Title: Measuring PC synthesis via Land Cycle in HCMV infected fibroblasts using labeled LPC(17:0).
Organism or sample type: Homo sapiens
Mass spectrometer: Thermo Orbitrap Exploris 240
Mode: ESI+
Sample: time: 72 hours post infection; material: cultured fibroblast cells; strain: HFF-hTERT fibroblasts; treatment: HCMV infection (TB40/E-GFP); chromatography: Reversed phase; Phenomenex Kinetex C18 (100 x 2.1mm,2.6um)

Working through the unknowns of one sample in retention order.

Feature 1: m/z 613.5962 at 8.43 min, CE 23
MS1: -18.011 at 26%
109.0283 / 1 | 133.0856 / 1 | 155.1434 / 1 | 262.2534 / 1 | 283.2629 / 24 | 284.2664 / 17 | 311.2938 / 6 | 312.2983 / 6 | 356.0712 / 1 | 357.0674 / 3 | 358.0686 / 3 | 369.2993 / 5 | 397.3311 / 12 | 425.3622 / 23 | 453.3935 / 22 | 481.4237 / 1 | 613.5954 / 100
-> The ion is C38H78NO4+. What was isolated is the M+1 isotope of that ion.

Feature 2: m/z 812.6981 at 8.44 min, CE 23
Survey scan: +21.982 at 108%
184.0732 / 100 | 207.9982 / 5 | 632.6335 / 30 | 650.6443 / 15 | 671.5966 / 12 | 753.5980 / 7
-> Precursor loses C6H10O5 to 650.6443, C6H12O6 to 632.6335. Formula: undetermined. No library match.

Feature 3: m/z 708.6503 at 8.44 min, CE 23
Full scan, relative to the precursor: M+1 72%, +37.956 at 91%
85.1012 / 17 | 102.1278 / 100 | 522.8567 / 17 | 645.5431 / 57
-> Best ion formula, uncertain: C44H86NO5+. Another ion of the same compound would help confirm this. (p = 0.78).
Fragment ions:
m/z 102.1278 C6H16N+
m/z 85.1012 C6H13+

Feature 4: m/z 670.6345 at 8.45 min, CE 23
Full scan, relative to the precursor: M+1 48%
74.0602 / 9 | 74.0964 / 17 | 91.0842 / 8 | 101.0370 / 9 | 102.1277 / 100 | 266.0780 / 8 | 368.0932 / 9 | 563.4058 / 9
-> Best ion formula, uncertain: C41H84NO5+. (p = 0.83).
Fragment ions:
m/z 102.1277 C6H16N+
m/z 74.0964 C4H12N+
m/z 74.0602 C3H8NO+

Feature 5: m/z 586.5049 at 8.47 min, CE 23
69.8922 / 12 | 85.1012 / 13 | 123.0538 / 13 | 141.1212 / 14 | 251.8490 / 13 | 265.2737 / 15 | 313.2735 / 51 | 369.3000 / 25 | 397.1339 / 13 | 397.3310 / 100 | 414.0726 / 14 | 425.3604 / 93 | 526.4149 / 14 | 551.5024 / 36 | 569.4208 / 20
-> The ion is C34H68NO6+. A better scan would help confirm this. The spectrum may be mixed.

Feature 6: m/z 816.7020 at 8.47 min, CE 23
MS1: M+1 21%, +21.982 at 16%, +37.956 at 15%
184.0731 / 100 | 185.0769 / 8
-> Likely the lipid SM 42:1;O2 (C47H95N2O6P, [M+H]+). What was isolated is the M+1 isotope of that ion. (p = 0.86)

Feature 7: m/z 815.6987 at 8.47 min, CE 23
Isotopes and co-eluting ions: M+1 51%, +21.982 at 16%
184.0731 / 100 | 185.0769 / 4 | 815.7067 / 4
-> Likely the lipid SM 42:1;O2 (C47H95N2O6P, [M+H]+). (p = 0.84).
Fragment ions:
m/z 815.7067 C47H96N2O6P+ precursor
m/z 184.0731 C5H15NO4P+

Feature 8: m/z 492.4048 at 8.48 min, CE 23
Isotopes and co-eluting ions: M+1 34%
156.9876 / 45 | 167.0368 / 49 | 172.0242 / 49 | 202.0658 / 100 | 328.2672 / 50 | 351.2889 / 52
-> Best ion formula, uncertain: C30H54NO4+.

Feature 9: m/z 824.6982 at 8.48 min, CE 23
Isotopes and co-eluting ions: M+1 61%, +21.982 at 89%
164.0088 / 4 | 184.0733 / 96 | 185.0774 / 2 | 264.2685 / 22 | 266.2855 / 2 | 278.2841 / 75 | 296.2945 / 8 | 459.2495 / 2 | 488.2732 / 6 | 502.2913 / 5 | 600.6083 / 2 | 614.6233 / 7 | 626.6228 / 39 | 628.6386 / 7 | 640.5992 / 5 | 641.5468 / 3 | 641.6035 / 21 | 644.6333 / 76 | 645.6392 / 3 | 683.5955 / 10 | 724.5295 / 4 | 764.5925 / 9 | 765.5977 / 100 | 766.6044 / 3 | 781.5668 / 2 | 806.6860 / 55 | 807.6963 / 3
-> Precursor loses H2O to 806.6860, C6H12O6 to 644.6333. Formula: undetermined. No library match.

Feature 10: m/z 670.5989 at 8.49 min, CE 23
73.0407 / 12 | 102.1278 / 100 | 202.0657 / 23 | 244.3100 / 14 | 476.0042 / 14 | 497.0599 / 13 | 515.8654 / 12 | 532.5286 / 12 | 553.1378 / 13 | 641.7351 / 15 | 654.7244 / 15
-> Best ion formula, uncertain: C40H80NO6+. A better scan would help confirm this. The spectrum may be mixed.

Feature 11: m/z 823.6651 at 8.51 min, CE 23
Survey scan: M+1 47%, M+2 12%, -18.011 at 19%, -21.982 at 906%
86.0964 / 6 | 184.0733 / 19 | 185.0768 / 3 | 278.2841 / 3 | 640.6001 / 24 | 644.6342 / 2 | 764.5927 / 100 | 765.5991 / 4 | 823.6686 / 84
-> Likely formula C46H93N2O6P ([M+Na]+, ion C46H93N2NaO6P+). Class: Sphingolipids. (p = 0.85).
Fragment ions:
m/z 823.6686 C46H93N2NaO6P+ precursor
m/z 764.5927 C43H84NNaO6P+ (loss of C3H9N)
m/z 640.6001 C41H79NNaO2+
m/z 86.0964 C5H12N+

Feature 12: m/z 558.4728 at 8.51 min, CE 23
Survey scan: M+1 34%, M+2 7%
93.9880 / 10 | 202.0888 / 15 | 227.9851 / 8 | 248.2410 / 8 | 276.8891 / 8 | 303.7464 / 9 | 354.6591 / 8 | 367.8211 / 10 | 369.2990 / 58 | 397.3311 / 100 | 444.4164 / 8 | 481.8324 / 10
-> Best ion formula, uncertain: C32H64NO6+.
Fragment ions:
m/z 397.3311 C24H45O4+
m/z 369.2990 C22H41O4+

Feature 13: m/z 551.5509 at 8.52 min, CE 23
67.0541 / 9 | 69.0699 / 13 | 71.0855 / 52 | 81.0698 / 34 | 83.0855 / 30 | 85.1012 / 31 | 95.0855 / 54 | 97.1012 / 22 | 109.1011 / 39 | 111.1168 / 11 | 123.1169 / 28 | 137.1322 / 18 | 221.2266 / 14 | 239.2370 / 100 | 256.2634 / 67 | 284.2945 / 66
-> [M+H]+ of C35H70N2O2; a weak lead is N-[(hexadecanoylamino)methyl]octadecanamide, CCCCCCCCCCCCCCCCCC(=O)NCNC(=O)CCCCCCCCCCCCCCC or something close to it. Class: Fatty Acyls. (p = 0.64) The spectrum may be mixed.
Possible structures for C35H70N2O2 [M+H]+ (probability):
0.64 N-[(hexadecanoylamino)methyl]octadecanamide, CCCCCCCCCCCCCCCCCC(=O)NCNC(=O)CCCCCCCCCCCCCCC
0.36 other
Fragment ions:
m/z 284.2945 C18H38NO+
m/z 256.2634 C16H34NO+
m/z 239.2370 C16H31O+
m/z 221.2266 C16H29+
m/z 137.1322 C10H17+
m/z 123.1169 C9H15+
m/z 111.1168 C8H15+
m/z 109.1011 C8H13+
m/z 97.1012 C7H13+
m/z 95.0855 C7H11+
m/z 85.1012 C6H13+
m/z 83.0855 C6H11+
m/z 81.0698 C6H9+
m/z 71.0855 C5H11+
m/z 69.0699 C5H9+
m/z 67.0541 C5H7+

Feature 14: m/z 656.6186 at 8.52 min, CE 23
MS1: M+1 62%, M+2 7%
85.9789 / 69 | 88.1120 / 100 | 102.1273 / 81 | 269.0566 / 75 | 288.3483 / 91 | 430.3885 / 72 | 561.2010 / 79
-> The ion is C40H82NO5+. A better scan would help confirm this.

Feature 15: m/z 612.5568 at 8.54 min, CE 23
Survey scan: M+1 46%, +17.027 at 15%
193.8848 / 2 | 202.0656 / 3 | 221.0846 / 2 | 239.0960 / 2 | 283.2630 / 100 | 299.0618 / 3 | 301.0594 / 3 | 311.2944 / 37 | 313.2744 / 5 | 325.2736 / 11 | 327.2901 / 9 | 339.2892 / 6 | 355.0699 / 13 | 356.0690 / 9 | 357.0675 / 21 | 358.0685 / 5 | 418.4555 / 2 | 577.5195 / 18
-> Best ion formula, uncertain: C37H74NO5+.
Fragment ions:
m/z 577.5195 C37H69O4+ (loss of H2O + NH3)
m/z 339.2892 C21H39O3+
m/z 327.2901 C20H39O3+
m/z 325.2736 C20H37O3+
m/z 313.2744 C19H37O3+
m/z 311.2944 C20H39O2+
m/z 283.2630 C18H35O2+

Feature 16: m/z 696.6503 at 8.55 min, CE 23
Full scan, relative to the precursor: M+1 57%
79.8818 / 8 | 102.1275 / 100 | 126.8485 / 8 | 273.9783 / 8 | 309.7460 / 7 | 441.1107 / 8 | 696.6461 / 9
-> Best ion formula, uncertain: C43H86NO5+. (p = 0.70).
Fragment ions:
m/z 696.6461 C43H86NO5+ precursor
m/z 102.1275 C6H16N+
